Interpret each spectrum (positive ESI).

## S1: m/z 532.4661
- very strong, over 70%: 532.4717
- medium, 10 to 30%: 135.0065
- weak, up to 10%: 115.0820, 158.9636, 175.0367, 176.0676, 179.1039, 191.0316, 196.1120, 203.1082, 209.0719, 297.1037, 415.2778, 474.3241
Composition C32H63NNaO3+; not identified further. This ion alone may not settle the call. Elutes at 10.9 min.

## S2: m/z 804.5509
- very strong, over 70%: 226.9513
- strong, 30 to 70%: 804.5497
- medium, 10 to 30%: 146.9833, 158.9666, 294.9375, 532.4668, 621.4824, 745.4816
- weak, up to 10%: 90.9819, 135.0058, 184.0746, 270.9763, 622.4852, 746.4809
Best ion formula, uncertain: C46H79NO8P+. A better scan would help confirm this. Some main peaks are unassigned, so the spectrum may be mixed. Elutes at 11.0 min.

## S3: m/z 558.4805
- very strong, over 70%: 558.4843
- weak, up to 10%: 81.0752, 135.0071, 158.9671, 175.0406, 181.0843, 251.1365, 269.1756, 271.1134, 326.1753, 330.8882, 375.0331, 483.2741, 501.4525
Best ion formula, uncertain: C34H65NNaO3+. This ion alone may not settle the call. Elutes at 11.0 min.

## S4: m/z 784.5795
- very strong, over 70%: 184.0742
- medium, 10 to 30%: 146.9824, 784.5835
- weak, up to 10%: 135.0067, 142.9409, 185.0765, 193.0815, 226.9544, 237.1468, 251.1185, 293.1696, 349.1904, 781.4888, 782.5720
Ion C44H83NO8P+, likely [M+H]+ of C44H82NO8P; structure open. Likely class: Glycerophospholipids. Elutes at 11.1 min.

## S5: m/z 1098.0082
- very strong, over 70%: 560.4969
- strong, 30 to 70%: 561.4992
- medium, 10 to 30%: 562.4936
Best ion formula, uncertain: C68H134N2NaO6+. This ion alone may not settle the call. Some main peaks are unassigned, so the spectrum may be mixed. Elutes at 11.9 min.

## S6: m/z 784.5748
- very strong, over 70%: 184.0739
- medium, 10 to 30%: 146.9852 [C4H4O4P+], 226.9504
- weak, up to 10%: 90.9846, 158.9664, 185.0804 [C9H13O4+], 310.9344, 378.9132, 430.9054, 579.5268, 601.5056, 725.5095 [C39H75NaO8P+ loss of C3H9N], 782.5660, 784.5845 [C42H84NNaO8P+ precursor]
Best ion formula, uncertain: C42H84NNaO8P+. Elutes at 13.3 min.

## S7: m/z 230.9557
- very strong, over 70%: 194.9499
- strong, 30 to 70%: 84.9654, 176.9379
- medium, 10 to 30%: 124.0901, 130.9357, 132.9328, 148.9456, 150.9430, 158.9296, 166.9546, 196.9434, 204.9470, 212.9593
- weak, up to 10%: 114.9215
Likely inorganic or metal-containing ion. Elutes at 13.4 min.

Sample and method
Species: Mus musculus
Acquired on: maXis 4G
Study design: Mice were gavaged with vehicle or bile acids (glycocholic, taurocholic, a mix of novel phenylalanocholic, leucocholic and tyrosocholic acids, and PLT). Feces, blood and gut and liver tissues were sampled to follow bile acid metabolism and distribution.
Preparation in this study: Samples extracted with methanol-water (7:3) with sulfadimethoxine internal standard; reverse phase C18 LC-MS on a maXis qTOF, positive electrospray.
Material: colon
Extract: methanol-water (7:3)
Treatment: PLT bile acid gavage
Study: Bile acids gavage experiment
Keywords: bile acids, mice
